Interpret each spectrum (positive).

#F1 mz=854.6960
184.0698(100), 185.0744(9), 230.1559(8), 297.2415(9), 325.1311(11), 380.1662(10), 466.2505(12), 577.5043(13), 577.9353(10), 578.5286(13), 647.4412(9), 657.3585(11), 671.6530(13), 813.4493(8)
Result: Ion formula probably C50H97NO7P+. A better scan would help confirm this. Eluted at 7.0 min.

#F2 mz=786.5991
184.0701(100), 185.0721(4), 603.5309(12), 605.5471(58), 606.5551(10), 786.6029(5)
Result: Composition C44H85NO8P+; not identified further. Eluted at 7.0 min.

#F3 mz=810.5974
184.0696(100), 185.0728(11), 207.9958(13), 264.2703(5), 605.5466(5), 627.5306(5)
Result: Ion formula probably C46H85NO8P+. A better scan would help confirm this. Eluted at 7.0 min.

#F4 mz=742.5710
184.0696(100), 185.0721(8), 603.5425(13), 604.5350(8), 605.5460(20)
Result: Composition C42H81NO7P+; not identified further. Eluted at 7.1 min.

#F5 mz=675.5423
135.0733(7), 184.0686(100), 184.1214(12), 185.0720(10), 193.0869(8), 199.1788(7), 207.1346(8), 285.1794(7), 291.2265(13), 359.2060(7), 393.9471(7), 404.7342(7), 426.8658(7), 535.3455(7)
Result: Ion formula probably C37H76N2O6P+. Eluted at 7.3 min.

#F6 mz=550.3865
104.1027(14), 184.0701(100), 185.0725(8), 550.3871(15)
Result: Composition C28H57NO7P+; not identified further. A better scan would help confirm this. Eluted at 7.5 min.

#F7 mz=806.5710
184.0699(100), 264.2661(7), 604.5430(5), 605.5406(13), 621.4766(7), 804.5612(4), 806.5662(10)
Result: Ion formula probably C46H81NO8P+. Eluted at 7.6 min.

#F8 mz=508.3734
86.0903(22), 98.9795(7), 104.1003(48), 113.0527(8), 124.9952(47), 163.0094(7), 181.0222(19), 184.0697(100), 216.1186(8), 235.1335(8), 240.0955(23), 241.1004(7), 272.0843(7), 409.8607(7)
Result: Ion formula probably C26H55NO6P+. Much of the strong signal is not assigned to this ion. Eluted at 7.6 min.

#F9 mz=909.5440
184.0683(31), 283.0164(100), 283.0580(10), 341.3055(13) [C21H41O3+], 403.2217(9), 627.5270(20), 628.5355(34), 629.5474(18), 630.5461(22), 631.5703(27), 649.5004(10), 651.5256(15), 907.5079(11), 909.5380(41) [C47H83NaO13P+ (precursor)]
Result: Ion C47H83NaO13P+, likely [M+Na]+ of C47H83O13P; structure open. (p = 0.75). Eluted at 7.6 min.

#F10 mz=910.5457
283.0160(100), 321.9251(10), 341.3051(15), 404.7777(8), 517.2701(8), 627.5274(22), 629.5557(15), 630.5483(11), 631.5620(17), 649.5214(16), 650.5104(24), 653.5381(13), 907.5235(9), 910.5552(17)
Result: Tentatively the lipid PI 38:4 (C47H83O13P, [M+Na]+). What was isolated is the M+1 isotope of that ion. (p = 0.64). Eluted at 7.7 min.

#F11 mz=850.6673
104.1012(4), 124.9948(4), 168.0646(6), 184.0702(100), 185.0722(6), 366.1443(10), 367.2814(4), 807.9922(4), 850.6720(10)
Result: Ion formula probably C50H93NO7P+. Eluted at 7.7 min.

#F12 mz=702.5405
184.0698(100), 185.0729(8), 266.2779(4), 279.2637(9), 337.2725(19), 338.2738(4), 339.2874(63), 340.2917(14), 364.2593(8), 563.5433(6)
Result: Composition C39H77NO7P+; not identified further. A better scan would help confirm this. Eluted at 7.7 min.

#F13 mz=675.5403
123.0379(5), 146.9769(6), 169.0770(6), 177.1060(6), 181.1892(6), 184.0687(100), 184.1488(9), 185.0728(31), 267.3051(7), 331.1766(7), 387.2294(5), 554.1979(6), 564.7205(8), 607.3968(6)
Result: Composition C37H76N2O6P+; not identified further. Eluted at 7.8 min.

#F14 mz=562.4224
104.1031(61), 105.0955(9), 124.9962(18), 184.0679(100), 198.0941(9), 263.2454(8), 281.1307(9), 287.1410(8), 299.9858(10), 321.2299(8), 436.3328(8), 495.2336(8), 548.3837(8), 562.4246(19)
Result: Ion formula probably C30H61NO6P+. Much of the strong signal is not assigned to this ion. Eluted at 7.9 min.

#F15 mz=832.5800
114.0876(5), 146.9761(24), 184.0718(100), 185.0750(15), 361.2744(9) [C23H37O3+], 385.2740(6) [C25H37O3+], 649.5222(6) [C43H69O4+], 651.5349(14), 652.6000(6) [C44H78NO2+], 747.5067(7) [C47H72O5P+ (loss of CH11NO3)], 773.5052(8) [C45H74O8P+ (loss of C3H9N)], 828.6739(6), 830.7039(10), 832.5761(17) [C48H83NO8P+ (precursor)]
Result: Ion C48H83NO8P+, likely [M+H]+ of C48H82NO8P; structure open. (p = 0.75). Eluted at 8.1 min.

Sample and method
Organism or sample type: Homo sapiens
Mass spectrometer: maXis
Study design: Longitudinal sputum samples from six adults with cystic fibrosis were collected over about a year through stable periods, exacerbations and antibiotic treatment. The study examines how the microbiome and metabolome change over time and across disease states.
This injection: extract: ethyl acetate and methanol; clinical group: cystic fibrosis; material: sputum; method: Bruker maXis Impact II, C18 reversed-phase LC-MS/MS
Title: Longitudinal CF Sputum Samples
Tags: Cystic Fibrosis
